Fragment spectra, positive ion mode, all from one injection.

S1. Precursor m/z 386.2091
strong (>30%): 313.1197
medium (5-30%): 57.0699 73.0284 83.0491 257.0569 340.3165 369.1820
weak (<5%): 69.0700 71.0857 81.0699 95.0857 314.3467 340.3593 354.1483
Formula candidates: C19H33NO5P+ (score 0.84, explains 76%); C24H29NNaO2+ (score 0.08, explains 76%). Under C19H33NO5P+: peaks explained: 369.1820 C19H30O5P+, 313.1197 C15H22O5P+, 257.0569 C11H14O5P+, 95.0857 C7H11+, 83.0491 C5H7O+, 81.0699 C6H9+, 73.0284 C3H5O2+, 71.0857 C5H11+, 57.0699 C4H9+. Precursor loses NH3 to 369.1820. It comes off at 334 s. Collision energy 30.

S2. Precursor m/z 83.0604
strong (>30%): 42.0338 [C2H4N+ (C2H3N lost)]
weak (<5%): 83.0605 [precursor]
Ion formula C4H7N2+; adduct and structure open. Estimated probability 0.99. It comes off at 336 s. Collision energy 30.

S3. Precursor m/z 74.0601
strong (>30%): 74.0600 [precursor]
medium (5-30%): 46.0652 [C2H8N+ (CO lost)]
weak (<5%): 56.0495 [C3H6N+ (H2O lost)] 57.0336 [C3H5O+ (NH3 lost)]
C3H8NO+; most likely C3H7NO as [M+H]+. No structure assigned. Likely class: Carboxylic acids and derivatives. Estimated probability 0.96. The spectrum may be mixed. It comes off at 339 s. Collision energy 30.
Possible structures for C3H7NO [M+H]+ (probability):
- Dimethylformamide, CN(C)C=O 40%
- N-Methylacetamide, CNC(C)=O 3%
- other 57%

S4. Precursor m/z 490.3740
strong (>30%): 67.0543 [C5H7+] 81.0699 [C6H9+] 95.0855 [C7H11+] 109.1012 [C8H13+] 123.1167 [C9H15+] 137.1324 [C10H17+] 207.1015 [C12H15O3+] 279.2317
medium (5-30%): 69.0698 [C5H9+] 89.0599 151.1480 [C11H19+] 173.1321 [C13H17+] 209.1536 [C13H21O2+] 223.1691 [C14H23O2+]
C26H52NO7+; most likely C26H48O7 as [M+NH4]+. No structure assigned. The call may need more than this one scan. Estimated probability 0.70. It comes off at 344 s. Collision energy 30.

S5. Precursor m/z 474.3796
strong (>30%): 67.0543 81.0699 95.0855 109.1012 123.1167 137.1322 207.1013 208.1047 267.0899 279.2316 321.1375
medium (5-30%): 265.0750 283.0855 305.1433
Formula candidates: C26H52NO6+ (score 0.32, explains 53%). By mass alone: 137.1322 C10H17+, 123.1167 C9H15+, 109.1012 C8H13+, 95.0855 C7H11+, 81.0699 C6H9+, 67.0543 C5H7+. It comes off at 345 s. Collision energy 30.

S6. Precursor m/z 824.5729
strong (>30%): 309.2787 [C20H37O2+]
medium (5-30%): 87.0440 [C4H7O2+] 89.0597 [C4H9O2+] 133.0860 [C6H13O3+] 184.0732 [C9H12O4+•]
weak (<5%): 99.0441 [C5H7O2+] 111.0440 155.0702 252.2685 310.2822
Tentative composition C42H82NO14+. Estimated probability 0.60. It comes off at 346 s. Collision energy 30.

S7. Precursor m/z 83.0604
strong (>30%): 42.0338 [C2H4N+ (C2H3N lost)]
weak (<5%): 83.0604 [precursor]
Ion formula C4H7N2+; adduct and structure open. Estimated probability 0.99. It comes off at 341 s. Collision energy 30.

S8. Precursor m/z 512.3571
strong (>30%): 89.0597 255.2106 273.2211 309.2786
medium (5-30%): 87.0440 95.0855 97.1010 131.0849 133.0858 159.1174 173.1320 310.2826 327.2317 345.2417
Precursor loses C8H13NO5 to 309.2786. By mass alone: 173.1320 C13H17+, 133.0858 C6H13O3+, 97.1010 C7H13+, 95.0855 C7H11+, 89.0597 C4H9O2+, 87.0440 C4H7O2+. Often a marker: 133.0858 (polyethylene glycol unit), 89.0597 (polyethylene glycol unit); isomers are possible. It comes off at 347 s. Collision energy 30.

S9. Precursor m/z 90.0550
strong (>30%): 44.0495 [C2H6N+ (CH2O2 lost)] 90.0550 [precursor]
medium (5-30%): 46.0853
weak (<5%): 44.4596 59.1440
C3H8NO2+; most likely C3H7NO2 as [M+H]+. No structure assigned. This scan alone may not settle the call. Estimated probability 0.71. The spectrum may be mixed. It comes off at 338 s. Collision energy 30.
Possible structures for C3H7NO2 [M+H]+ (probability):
- Alanine, CC(N)C(=O)O 25%
- other 75%

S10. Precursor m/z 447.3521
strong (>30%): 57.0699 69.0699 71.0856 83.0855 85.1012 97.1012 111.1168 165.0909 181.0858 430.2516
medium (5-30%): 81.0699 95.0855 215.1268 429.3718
By mass alone: 165.0909 C10H13O2+, 111.1168 C8H15+, 97.1012 C7H13+, 95.0855 C7H11+, 85.1012 C6H13+, 83.0855 C6H11+, 81.0699 C6H9+, 71.0856 C5H11+, 69.0699 C5H9+, 57.0699 C4H9+. The spectrum may be mixed. It comes off at 346 s. Collision energy 30.

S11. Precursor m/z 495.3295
strong (>30%): 217.1046 [C6H13N6O3+] 495.3296 [precursor]
medium (5-30%): 215.0891 [C6H11N6O3+]
weak (<5%): 55.0372 218.1083
Tentative composition C24H43N6O5+. The call may need more than this one scan. Estimated probability 0.62. It comes off at 345 s. Collision energy 30.

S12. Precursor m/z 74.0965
strong (>30%): 74.0964 [precursor]
weak (<5%): 46.0651 [C2H8N+ (C2H4 lost)] 56.0495 57.0333
Ion formula C4H12N+; adduct and structure open. Likely class: Organonitrogen compounds. Estimated probability 1.00. It comes off at 341 s. Collision energy 30.

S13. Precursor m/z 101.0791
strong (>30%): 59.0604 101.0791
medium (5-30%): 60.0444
Ion formula C5H10NO+; adduct and structure open. The selected precursor is its M+1 isotope peak. The spectrum may be mixed. It comes off at 338 s. Collision energy 30.

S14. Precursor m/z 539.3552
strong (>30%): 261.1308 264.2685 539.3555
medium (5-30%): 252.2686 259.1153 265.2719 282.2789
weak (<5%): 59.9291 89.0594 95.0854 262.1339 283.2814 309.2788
Unassigned. It comes off at 345 s. Collision energy 30.

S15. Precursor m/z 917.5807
strong (>30%): 917.5806 [precursor]
medium (5-30%): 309.2789 [C20H37O2+]
weak (<5%): 101.9461 101.9556 133.0859 [C6H13O3+] 310.2825
C46H86NaO16+; most likely C46H86O16 as [M+Na]+. No structure assigned. Another ion of the same compound would help confirm this. Estimated probability 0.76. It comes off at 343 s. Collision energy 30.

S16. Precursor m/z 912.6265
strong (>30%): 309.2786 [C20H37O2+]
medium (5-30%): 99.0440 [C5H7O2+] 133.0860 [C6H13O3+]
weak (<5%): 111.0442 155.0701 310.2816
C46H90NO16+; most likely C46H86O16 as [M+NH4]+. No structure assigned. Estimated probability 0.81. It comes off at 340 s. Collision energy 30.
Possible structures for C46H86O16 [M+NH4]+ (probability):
- CCCCCCCCC=CCCCCCCCC(=O)OCCOCCOCCOCCOCCOCCOCCOCCOCCOCCOCCOC(=O)CCCCC(=O)O (in silico) 16%
- other 84%

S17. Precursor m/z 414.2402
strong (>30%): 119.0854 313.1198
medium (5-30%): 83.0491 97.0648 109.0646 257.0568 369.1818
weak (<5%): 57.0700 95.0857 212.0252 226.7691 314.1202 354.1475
Formula candidates: C21H37NO5P+ (score 0.53, explains 85%). If right, neutral C21H36NO5P, [M+H]+. Under C21H37NO5P+: peaks explained: 369.1818 C19H30O5P+, 313.1198 C15H22O5P+, 257.0568 C11H14O5P+, 119.0854 C9H11+, 109.0646 C7H9O+, 97.0648 C6H9O+, 95.0857 C7H11+, 83.0491 C5H7O+. Precursor loses C2H7N to 369.1818. It comes off at 334 s. Collision energy 30.

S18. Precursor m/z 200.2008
strong (>30%): 200.2008 [precursor]
medium (5-30%): 88.0757 [C4H10NO+]
weak (<5%): 57.0699 [C4H9+] 71.0855 [C5H11+] 74.0601 [C3H8NO+] 100.0756 [C5H10NO+] 102.0913 [C5H12NO+ (C7H14 lost)] 116.1070 [C6H14NO+ (C6H12 lost)] 154.0416
[M+H]+ of C12H25NO; probably Dodecanamide, CCCCCCCCCCCC(N)=O or a near isomer. Likely class: Fatty Acyls. Estimated probability 0.80. It comes off at 334 s. Collision energy 30.
Possible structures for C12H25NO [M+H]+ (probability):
- Dodecanamide, CCCCCCCCCCCC(N)=O 80%
- other 20%

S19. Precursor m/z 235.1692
strong (>30%): 235.1692 [precursor]
medium (5-30%): 57.0699 [C4H9+] 179.1066 [C11H15O2+ (C4H8 lost)]
[M+H]+ of C15H22O2, probably 3,5-Ditert-butyl-4-hydroxybenzaldehyde, CC(C)(C)c1cc(C=O)cc(C(C)(C)C)c1O. Estimated probability 0.88. It comes off at 348 s. Collision energy 30.
Possible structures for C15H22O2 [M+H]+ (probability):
- 3,5-Ditert-butyl-4-hydroxybenzaldehyde, CC(C)(C)c1cc(C=O)cc(C(C)(C)C)c1O 88%
- 3,5-Di-tert-butylsalicylaldehyde, CC(C)(C)c1cc(C=O)c(O)c(C(C)(C)C)c1 6%
- other 6%

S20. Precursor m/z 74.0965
strong (>30%): 74.0964 [precursor]
weak (<5%): 46.0651 [C2H8N+ (C2H4 lost)] 56.0494 57.0335
Ion formula C4H12N+; adduct and structure open. Likely class: Organonitrogen compounds. Estimated probability 1.00. It comes off at 345 s. Collision energy 30.

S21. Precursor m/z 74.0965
strong (>30%): 74.0965 [precursor]
weak (<5%): 46.0651 [C2H8N+ (C2H4 lost)] 56.0494
Ion formula C4H12N+; adduct and structure open. Likely class: Organonitrogen compounds. Estimated probability 1.00. It comes off at 336 s. Collision energy 30.

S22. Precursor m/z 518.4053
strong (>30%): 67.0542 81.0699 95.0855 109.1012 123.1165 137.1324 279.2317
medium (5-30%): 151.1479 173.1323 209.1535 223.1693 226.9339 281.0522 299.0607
Formula candidates: C28H56NO7+ (score 0.85, explains 83%). Under C28H56NO7+: fragments: 279.2317 C18H31O2+, 223.1693 C14H23O2+, 209.1535 C13H21O2+, 173.1323 C13H17+, 151.1479 C11H19+, 137.1324 C10H17+, 123.1165 C9H15+, 109.1012 C8H13+, 95.0855 C7H11+, 81.0699 C6H9+, 67.0542 C5H7+. It comes off at 345 s. Collision energy 30.

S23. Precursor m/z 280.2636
strong (>30%): 67.0542 [C5H7+] 69.0699 [C5H9+] 81.0698 [C6H9+] 83.0857 [C6H11+] 95.0855 [C7H11+] 97.1012 [C7H13+] 109.1013 [C8H13+] 123.1167 [C9H15+] 245.2266 [C18H29+ (H2O + NH3 lost)] 263.2367 [C18H31O+ (NH3 lost)]
medium (5-30%): 71.0857 [C5H11+] 96.0888 133.1018 [C10H13+] 147.1169 [C11H15+]
Ion formula C18H34NO+; adduct and structure open. Likely class: Fatty Acyls. Estimated probability 1.00. It comes off at 335 s. Collision energy 30.

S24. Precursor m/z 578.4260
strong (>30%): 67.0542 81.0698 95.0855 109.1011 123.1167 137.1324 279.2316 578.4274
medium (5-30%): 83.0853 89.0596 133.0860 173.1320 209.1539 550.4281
Formula candidates: C30H60NO9+ (score 0.88, explains 92%). Under C30H60NO9+: peaks explained: 279.2316 C18H31O2+, 209.1539 C13H21O2+, 173.1320 C13H17+, 137.1324 C10H17+, 133.0860 C6H13O3+, 123.1167 C9H15+, 109.1011 C8H13+, 95.0855 C7H11+, 89.0596 C4H9O2+, 83.0853 C6H11+, 81.0698 C6H9+, 67.0542 C5H7+. It comes off at 346 s. Collision energy 30.

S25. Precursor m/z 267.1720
strong (>30%): 98.9841 [H4O4P+]
weak (<5%): 57.0699 140.0108 155.0467
[M+H]+ of C12H27O4P, probably Tributyl phosphate, CCCCOP(=O)(OCCCC)OCCCC. Likely class: Organic phosphoric acids and derivatives. Estimated probability 0.75. It comes off at 343 s. Collision energy 30.
Possible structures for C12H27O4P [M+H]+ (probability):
- Tributyl phosphate, CCCCOP(=O)(OCCCC)OCCCC 75%
- Triisobutyl phosphate, CC(C)COP(=O)(OCC(C)C)OCC(C)C 6%
- other 19%

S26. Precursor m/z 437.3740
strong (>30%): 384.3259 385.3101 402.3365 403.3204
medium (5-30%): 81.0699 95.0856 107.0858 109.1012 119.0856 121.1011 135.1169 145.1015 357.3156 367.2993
Formula candidates: C26H49N2O3+ (score 0.65, explains 66%). If right, neutral C26H48N2O3, [M+H]+. Under C26H49N2O3+: fragment formulas: 402.3365 C26H44NO2+, 384.3259 C26H42NO+, 357.3156 C25H41O+, 145.1015 C11H13+, 135.1169 C10H15+, 121.1011 C9H13+, 119.0856 C9H11+, 109.1012 C8H13+, 107.0858 C8H11+, 95.0856 C7H11+, 81.0699 C6H9+. Precursor loses H2O + NH3 to 402.3365. It comes off at 339 s. Collision energy 30.

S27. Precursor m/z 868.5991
strong (>30%): 309.2785 [C20H37O2+]
medium (5-30%): 99.0441 [C5H7O2+] 133.0858 [C6H13O3+]
weak (<5%): 111.0440 155.0700 310.2823
C44H86NO15+; most likely C44H82O15 as [M+NH4]+. No structure assigned. Estimated probability 0.73. It comes off at 346 s. Collision energy 30.
Possible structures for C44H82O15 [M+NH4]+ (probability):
- CCCCCCCCC=CCCCCCCCC(=O)OCCOCCOCCOCCOCCOCCOCCOCCOCCOCCOC(=O)CCCCC(=O)O (in silico) 17%
- other 83%

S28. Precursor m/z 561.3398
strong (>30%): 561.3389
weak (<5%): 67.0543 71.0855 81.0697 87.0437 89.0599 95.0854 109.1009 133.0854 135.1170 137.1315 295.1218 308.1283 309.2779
By mass alone: 135.1170 C10H15+, 109.1009 C8H13+, 95.0854 C7H11+, 89.0599 C4H9O2+, 87.0437 C4H7O2+, 81.0697 C6H9+, 71.0855 C5H11+, 67.0543 C5H7+. Often a marker: 89.0599 (polyethylene glycol unit); isomers are possible. It comes off at 347 s. Collision energy 30.

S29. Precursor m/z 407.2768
strong (>30%): 129.0522 [C4H10NaO3+] 407.2769 [precursor]
medium (5-30%): 127.0366 [C4H8NaO3+]
weak (<5%): 301.2141
C22H40NaO5+; most likely C22H40O5 as [M+Na]+. No structure assigned. Estimated probability 0.74. It comes off at 348 s. Collision energy 30.

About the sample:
Species: Lacticaseibacillus casei
MS platform: Thermo Orbitrap Exploris 120
Genotype: wild type
Medium: MRS
Dose: 1.5 mM
Time: 2 hours
Material: bacterial cells
Method: positive ion mode, reversed phase
Treatment: hydrogen peroxide oxidative stress
Data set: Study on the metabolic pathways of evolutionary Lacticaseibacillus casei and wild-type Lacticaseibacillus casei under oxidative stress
